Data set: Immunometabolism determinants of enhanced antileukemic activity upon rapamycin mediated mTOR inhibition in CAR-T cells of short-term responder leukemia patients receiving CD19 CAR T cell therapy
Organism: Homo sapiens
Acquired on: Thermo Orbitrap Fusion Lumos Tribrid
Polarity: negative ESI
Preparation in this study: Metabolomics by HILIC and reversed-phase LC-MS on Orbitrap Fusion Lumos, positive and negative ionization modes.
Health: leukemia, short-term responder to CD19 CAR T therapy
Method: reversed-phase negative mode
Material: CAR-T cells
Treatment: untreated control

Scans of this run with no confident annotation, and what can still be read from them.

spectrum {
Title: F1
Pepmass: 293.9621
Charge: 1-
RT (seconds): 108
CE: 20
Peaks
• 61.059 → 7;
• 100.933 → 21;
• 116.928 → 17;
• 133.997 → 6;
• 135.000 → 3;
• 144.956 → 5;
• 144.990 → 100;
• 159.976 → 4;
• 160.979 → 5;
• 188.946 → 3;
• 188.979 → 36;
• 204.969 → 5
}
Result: Reads as inorganic or metal-containing ion. Estimated probability 0.80.

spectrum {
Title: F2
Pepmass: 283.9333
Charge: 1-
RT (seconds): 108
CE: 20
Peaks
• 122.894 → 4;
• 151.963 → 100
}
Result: Reads as inorganic or metal-containing ion. Estimated probability 0.80.

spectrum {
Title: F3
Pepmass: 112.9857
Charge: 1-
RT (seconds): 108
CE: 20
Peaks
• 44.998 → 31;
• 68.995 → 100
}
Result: [M-H]- of C2HF3O2; best candidate, uncertain: Trifluoroacetic acid, O=C(O)C(F)(F)F. Class: Carboxylic acids and derivatives. Estimated probability 0.60. The spectrum may be mixed.
Possible structures for C2HF3O2 [M-H]- (probability): Trifluoroacetic acid, O=C(O)C(F)(F)F: 60% | 2,2-difluoro-2-hydroxyacetyl fluoride, O=C(F)C(O)(F)F: 8% | 3,3,4-trifluorodioxetane, FC1OOC1(F)F: 4% | none of these: 28%
Peak formulas, by exact mass: 68.995 CF3-

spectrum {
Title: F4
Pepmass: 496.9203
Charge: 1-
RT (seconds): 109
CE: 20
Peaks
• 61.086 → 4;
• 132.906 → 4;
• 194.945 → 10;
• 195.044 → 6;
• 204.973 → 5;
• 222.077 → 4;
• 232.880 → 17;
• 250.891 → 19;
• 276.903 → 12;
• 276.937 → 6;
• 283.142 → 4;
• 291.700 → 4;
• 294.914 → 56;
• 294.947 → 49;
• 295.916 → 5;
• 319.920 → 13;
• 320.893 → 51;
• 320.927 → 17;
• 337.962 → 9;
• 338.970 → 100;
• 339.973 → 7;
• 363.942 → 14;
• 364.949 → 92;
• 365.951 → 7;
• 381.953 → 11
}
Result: Reads as inorganic or metal-containing ion. Estimated probability 0.80.

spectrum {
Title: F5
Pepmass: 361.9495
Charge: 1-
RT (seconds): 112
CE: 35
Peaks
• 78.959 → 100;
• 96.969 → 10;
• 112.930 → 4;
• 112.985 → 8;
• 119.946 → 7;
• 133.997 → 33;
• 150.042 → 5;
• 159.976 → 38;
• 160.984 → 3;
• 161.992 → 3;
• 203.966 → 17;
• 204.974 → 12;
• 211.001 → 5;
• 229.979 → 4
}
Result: Reads as inorganic or metal-containing ion. Estimated probability 0.80.

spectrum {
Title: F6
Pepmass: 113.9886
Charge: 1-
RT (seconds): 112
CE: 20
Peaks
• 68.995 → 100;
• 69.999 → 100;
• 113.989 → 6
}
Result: The ion is C2F3O2-. What was isolated is the M+1 isotope of that ion.

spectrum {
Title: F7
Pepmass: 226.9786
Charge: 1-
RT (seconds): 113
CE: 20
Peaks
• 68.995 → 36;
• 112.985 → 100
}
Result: The ion is C4HF6O4-. Class: Carboxylic acids and derivatives. This ion alone may not settle the call. Estimated probability 0.90.
Peak formulas, by exact mass: 112.985 C2F3O2- | 68.995 CF3-

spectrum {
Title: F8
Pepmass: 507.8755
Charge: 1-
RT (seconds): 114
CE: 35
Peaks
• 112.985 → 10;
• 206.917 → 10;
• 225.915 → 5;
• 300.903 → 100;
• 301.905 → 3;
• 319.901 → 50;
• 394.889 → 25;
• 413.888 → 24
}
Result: Reads as inorganic or metal-containing ion. Estimated probability 0.80.

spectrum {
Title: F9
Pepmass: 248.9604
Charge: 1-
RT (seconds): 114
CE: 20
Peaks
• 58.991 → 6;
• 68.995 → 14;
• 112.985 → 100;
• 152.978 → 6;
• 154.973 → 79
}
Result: Reads as inorganic or metal-containing ion. Estimated probability 0.80.

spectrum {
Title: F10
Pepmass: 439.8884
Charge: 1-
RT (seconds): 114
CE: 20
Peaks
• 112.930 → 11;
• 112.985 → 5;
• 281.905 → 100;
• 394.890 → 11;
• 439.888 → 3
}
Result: Reads as inorganic or metal-containing ion. Estimated probability 0.80.

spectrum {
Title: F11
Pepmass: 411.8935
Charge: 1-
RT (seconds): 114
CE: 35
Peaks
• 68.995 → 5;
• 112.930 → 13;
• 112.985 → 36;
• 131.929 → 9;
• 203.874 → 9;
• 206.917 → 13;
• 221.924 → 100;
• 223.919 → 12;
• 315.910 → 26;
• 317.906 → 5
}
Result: Reads as inorganic or metal-containing ion. Estimated probability 0.80.

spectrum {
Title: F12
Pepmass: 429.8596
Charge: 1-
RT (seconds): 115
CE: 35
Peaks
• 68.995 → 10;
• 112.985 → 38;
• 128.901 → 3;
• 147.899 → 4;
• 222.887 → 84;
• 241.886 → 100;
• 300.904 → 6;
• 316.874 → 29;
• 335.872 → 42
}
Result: Reads as inorganic or metal-containing ion. Estimated probability 0.80.

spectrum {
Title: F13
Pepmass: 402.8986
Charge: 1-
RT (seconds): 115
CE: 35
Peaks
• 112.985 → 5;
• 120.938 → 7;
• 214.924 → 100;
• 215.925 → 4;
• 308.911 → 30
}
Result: Reads as inorganic or metal-containing ion. Estimated probability 0.80.

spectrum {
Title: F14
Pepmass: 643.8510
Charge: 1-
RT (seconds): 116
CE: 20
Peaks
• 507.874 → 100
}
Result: Reads as inorganic or metal-containing ion. Estimated probability 0.80.

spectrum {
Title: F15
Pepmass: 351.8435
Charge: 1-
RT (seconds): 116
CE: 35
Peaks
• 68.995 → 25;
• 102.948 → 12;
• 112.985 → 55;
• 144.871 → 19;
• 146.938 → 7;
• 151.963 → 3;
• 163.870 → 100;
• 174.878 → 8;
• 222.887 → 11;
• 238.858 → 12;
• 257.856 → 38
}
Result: Reads as inorganic or metal-containing ion. Estimated probability 0.80.
